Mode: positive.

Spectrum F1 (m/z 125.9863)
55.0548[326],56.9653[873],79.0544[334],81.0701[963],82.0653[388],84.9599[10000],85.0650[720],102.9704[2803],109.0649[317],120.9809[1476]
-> Likely calcium adduct ion: CaC3H4NO2+. Retention time: 83 s.

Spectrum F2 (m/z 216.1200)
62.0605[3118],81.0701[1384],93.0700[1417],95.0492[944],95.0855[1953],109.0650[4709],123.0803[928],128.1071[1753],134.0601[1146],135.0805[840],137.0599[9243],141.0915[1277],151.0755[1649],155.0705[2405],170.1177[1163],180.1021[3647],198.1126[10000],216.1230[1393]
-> Fragments with one fitting formula: 141.0915 C8H13O2+, 62.0605 C2H8NO+. Retention time: 83 s.

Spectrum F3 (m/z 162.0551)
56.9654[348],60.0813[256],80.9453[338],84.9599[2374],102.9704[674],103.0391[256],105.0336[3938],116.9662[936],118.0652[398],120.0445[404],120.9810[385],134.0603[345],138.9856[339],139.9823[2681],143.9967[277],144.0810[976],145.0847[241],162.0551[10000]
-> Tentative composition C9H8NO2+. Retention time: 84 s.

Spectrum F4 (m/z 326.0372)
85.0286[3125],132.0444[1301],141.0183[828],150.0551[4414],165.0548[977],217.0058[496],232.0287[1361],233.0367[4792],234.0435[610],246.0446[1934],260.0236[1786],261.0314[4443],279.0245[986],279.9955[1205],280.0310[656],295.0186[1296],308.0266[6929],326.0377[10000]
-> [M+H]+ of C11H11N5O3S2, probably Urothion, CSc1c(C(O)CO)sc2nc3nc(N)[nH]c(=O)c3nc12. Retention time: 85 s.
Peak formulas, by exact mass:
- m/z 326.0377 C11H12N5O3S2+ (precursor)
- m/z 308.0266 C11H10N5O2S2+ loss of H2O
- m/z 295.0186 C10H9N5O2S2+•
- m/z 280.0310 C10H10N5OS2+ loss of CH2O2
- m/z 279.9955 C9H6N5O2S2+ loss of C2H6O
- m/z 279.0245 C10H9N5OS2+•
- m/z 261.0314 C10H7N5O2S+•
- m/z 260.0236 C10H6N5O2S+ loss of CH6OS
- m/z 246.0446 C10H8N5OS+ loss of CH4O2S
- m/z 234.0435 C9H8N5OS+ loss of C2H4O2S
- m/z 233.0367 C9H7N5OS+•
- m/z 232.0287 C9H6N5OS+ loss of C2H6O2S
- m/z 150.0551 C8H8NO2+ loss of C3H4N4OS2
- m/z 132.0444 C8H6NO+ loss of C3H6N4O2S2
- m/z 85.0286 C4H5O2+
Candidates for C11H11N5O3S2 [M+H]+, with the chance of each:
- Urothion, CSc1c(C(O)CO)sc2nc3nc(N)[nH]c(=O)c3nc12: 76%
- none of these: 24%

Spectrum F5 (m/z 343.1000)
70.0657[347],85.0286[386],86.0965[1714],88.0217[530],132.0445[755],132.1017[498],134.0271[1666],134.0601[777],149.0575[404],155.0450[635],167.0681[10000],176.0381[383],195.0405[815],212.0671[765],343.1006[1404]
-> Precursor loses C6H8O6 to 167.0681. Fragments with one fitting formula: 155.0450 C6H7N2O3+, 86.0965 C5H12N+. Commonly read as 86.0965 (leucine or isoleucine immonium), though other structures fit. Retention time: 85 s.

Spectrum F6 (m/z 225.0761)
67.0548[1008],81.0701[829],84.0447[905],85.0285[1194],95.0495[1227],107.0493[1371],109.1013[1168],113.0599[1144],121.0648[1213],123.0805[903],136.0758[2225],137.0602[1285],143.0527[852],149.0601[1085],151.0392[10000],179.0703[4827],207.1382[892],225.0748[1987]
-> Tentative composition C11H13O5+. Retention time: 85 s.
Peak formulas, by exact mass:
- m/z 225.0748 C11H13O5+ (precursor)
- m/z 179.0703 C10H11O3+ loss of CH2O2
- m/z 151.0392 C8H7O3+ loss of C3H6O2
- m/z 149.0601 C9H9O2+ loss of C2H4O3
- m/z 137.0602 C8H9O2+ loss of C3H4O3
- m/z 123.0805 C8H11O+ loss of C3H2O4
- m/z 121.0648 C8H9O+ loss of C3H4O4
- m/z 113.0599 C6H9O2+ loss of C5H4O3
- m/z 109.1013 C8H13+ loss of C3O5
- m/z 107.0493 C7H7O+ loss of C4H6O4
- m/z 95.0495 C6H7O+ loss of C5H6O4
- m/z 85.0285 C4H5O2+ loss of C7H8O3
- m/z 81.0701 C6H9+ loss of C5H4O5
- m/z 67.0548 C5H7+ loss of C6H6O5

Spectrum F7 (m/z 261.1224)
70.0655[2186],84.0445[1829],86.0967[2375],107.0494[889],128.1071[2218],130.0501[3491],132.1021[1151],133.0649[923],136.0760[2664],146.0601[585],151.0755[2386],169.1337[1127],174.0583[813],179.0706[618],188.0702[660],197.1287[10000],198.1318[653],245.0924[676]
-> Tentative composition C14H17N2O3+. A better scan would help confirm this. Retention time: 86 s.
Peak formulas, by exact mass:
- m/z 245.0924 C13H13N2O3+ loss of CH4
- m/z 188.0702 C11H10NO2+ loss of C3H7NO
- m/z 179.0706 C10H11O3+ loss of C4H6N2
- m/z 151.0755 C9H11O2+ loss of C5H6N2O
- m/z 146.0601 C9H8NO+ loss of C5H9NO2
- m/z 136.0760 C8H10NO+ loss of C6H7NO2
- m/z 133.0649 C9H9O+ loss of C5H8N2O2
- m/z 130.0501 C5H8NO3+ loss of C9H9N
- m/z 107.0494 C7H7O+ loss of C7H10N2O2
- m/z 86.0967 C5H12N+ loss of C9H5NO3
- m/z 84.0445 C4H6NO+ loss of C10H11NO2
- m/z 70.0655 C4H8N+ loss of C10H9NO3
Candidates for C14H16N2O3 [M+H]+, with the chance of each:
- cyclo(tyrosyl-prolyl), O=C1NC(Cc2ccc(O)cc2)C(=O)N2CCCC12: 10%
- none of these: 90%

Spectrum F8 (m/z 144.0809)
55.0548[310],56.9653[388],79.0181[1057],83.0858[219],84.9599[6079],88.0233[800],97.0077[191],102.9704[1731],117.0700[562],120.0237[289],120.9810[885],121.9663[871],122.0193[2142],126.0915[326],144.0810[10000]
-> Tentative composition C10H10N+. A better scan would help confirm this. Some main peaks are unassigned, so the spectrum may be mixed. Retention time: 86 s.

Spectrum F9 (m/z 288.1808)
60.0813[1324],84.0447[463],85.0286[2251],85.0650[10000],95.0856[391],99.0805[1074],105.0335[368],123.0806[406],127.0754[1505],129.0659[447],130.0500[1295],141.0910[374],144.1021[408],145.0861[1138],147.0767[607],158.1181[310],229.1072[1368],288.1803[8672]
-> Ion C14H26NO5+, likely [M+H]+ of C14H25NO5; structure open. Retention time: 88 s.
Peak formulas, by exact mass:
- m/z 288.1803 C14H26NO5+ (precursor)
- m/z 229.1072 C11H17O5+ loss of C3H9N
- m/z 145.0861 C7H13O3+ loss of C7H13NO2
- m/z 144.1021 C7H14NO2+ loss of C7H12O3
- m/z 130.0500 C5H8NO3+ loss of C9H18O2
- m/z 127.0754 C7H11O2+ loss of C7H15NO3
- m/z 123.0806 C8H11O+ loss of C6H15NO4
- m/z 99.0805 C6H11O+ loss of C8H15NO4
- m/z 85.0650 C5H9O+
- m/z 85.0286 C4H5O2+
- m/z 84.0447 C4H6NO+
- m/z 60.0813 C3H10N+
Candidates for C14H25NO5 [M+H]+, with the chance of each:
- C[N+](C)(C)CC(CC(=O)[O-])OC(=O)CC1CCCCO1 (in silico): 9%
- none of these: 91%

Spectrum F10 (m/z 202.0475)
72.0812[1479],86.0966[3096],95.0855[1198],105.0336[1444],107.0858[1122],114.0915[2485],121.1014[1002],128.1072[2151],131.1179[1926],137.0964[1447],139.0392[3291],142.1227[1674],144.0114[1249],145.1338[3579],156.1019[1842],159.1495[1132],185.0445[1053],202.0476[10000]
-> Tentative composition C9H9NNaO3+. This ion alone may not settle the call. Some main peaks are unassigned, so the spectrum may be mixed. Retention time: 89 s.

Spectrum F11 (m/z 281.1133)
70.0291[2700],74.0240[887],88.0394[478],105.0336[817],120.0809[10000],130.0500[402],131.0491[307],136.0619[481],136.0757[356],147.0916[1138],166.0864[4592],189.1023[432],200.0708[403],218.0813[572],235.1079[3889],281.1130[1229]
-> [M+H]+ of C13H16N2O5; best candidate, uncertain: beta-aspartyl-phenylalanine, NC(CC(=O)NC(Cc1ccccc1)C(=O)O)C(=O)O. Retention time: 89 s.
Peak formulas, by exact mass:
- m/z 281.1130 C13H17N2O5+ (precursor)
- m/z 235.1079 C12H15N2O3+ loss of CH2O2
- m/z 218.0813 C12H12NO3+ loss of CH5NO2
- m/z 200.0708 C12H10NO2+ loss of CH7NO3
- m/z 189.1023 C11H13N2O+ loss of C2H4O4
- m/z 166.0864 C9H12NO2+ loss of C4H5NO3
- m/z 147.0916 C9H11N2+ loss of C4H6O5
- m/z 130.0500 C5H8NO3+ loss of C8H9NO2
- m/z 120.0809 C8H10N+ loss of C5H7NO5
- m/z 105.0336 C7H5O+ loss of C6H12N2O4
- m/z 88.0394 C3H6NO2+ loss of C10H11NO3
- m/z 74.0240 C2H4NO2+
- m/z 70.0291 C3H4NO+
Candidates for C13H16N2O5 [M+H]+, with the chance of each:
- beta-aspartyl-phenylalanine, NC(CC(=O)NC(Cc1ccccc1)C(=O)O)C(=O)O: 60%
- Asp-Phe, NC(CC(=O)O)C(=O)NC(Cc1ccccc1)C(=O)O: 5%
- none of these: 35%

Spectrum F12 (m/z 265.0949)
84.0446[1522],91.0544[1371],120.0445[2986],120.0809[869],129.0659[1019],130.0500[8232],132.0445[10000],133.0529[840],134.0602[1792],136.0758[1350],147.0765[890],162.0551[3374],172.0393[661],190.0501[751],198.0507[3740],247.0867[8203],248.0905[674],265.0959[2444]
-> Fragments with one fitting formula: 147.0765 C5H11N2O3+, 130.0500 C5H8NO3+, 129.0659 C5H9N2O2+, 120.0809 C8H10N+, 91.0544 C7H7+, 84.0446 C4H6NO+. Commonly read as 84.0446 (glutamate or glutamine fragment), though other structures fit. Retention time: 89 s.

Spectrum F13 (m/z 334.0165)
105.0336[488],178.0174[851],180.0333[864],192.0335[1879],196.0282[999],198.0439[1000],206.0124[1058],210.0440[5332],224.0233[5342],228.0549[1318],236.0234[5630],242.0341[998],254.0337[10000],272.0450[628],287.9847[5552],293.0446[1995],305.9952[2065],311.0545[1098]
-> Likely calcium adduct ion: CaC12H12N3O4S+. Retention time: 90 s.

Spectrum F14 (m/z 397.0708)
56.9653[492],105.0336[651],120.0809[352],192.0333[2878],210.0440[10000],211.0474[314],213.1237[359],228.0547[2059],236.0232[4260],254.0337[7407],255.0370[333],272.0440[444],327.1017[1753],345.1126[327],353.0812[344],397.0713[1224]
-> Formula candidates: C16H17N2O8S+ (87% of fragment height). Retention time: 91 s.

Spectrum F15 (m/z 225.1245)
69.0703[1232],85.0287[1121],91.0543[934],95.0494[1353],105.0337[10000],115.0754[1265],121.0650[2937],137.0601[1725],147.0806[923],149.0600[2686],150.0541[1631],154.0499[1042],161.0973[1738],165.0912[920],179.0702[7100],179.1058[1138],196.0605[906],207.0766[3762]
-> Tentative composition C11H17N2O3+. A better scan would help confirm this. Retention time: 92 s.
Peak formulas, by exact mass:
- m/z 179.0702 C10H11O3+ loss of CH6N2
- m/z 165.0912 C10H13O2+ loss of CH4N2O
- m/z 154.0499 C7H8NO3+ loss of C4H9N
- m/z 149.0600 C9H9O2+ loss of C2H8N2O
- m/z 147.0806 C10H11O+ loss of CH6N2O2
- m/z 137.0601 C8H9O2+ loss of C3H8N2O
- m/z 121.0650 C8H9O+ loss of C3H8N2O2
- m/z 115.0754 C6H11O2+ loss of C5H6N2O
- m/z 105.0337 C7H5O+ loss of C4H12N2O2
- m/z 95.0494 C6H7O+ loss of C5H10N2O2
- m/z 91.0543 C7H7+ loss of C4H10N2O3
- m/z 85.0287 C4H5O2+ loss of C7H12N2O
- m/z 69.0703 C5H9+ loss of C6H8N2O3

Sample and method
Organism: Homo sapiens
MS platform: Q Exactive
Preparation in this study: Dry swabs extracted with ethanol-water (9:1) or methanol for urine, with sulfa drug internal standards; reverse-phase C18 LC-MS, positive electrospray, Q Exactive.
Material: urine
Extract: methanol
Clinical group: healthy
Method: C18 positive ESI, Q Exactive
Title: Amerindians UrbanizationGradient
Accession: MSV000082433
